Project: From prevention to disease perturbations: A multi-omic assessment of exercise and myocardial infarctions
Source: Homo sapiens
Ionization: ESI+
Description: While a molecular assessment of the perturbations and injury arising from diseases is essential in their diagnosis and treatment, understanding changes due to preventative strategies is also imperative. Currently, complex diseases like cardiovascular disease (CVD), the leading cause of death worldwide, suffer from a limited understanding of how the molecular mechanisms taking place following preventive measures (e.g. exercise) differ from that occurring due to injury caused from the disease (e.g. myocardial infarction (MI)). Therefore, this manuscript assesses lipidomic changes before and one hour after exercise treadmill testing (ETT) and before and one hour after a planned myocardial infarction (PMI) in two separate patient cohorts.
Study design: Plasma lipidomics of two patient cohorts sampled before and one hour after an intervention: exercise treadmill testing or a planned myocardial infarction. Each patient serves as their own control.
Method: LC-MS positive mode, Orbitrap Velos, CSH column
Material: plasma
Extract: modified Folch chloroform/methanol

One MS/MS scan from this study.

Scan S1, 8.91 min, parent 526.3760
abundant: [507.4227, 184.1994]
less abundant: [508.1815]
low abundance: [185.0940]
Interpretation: Composition C26H55NO7P+; not identified further. The selected precursor is its M+2 isotope peak.
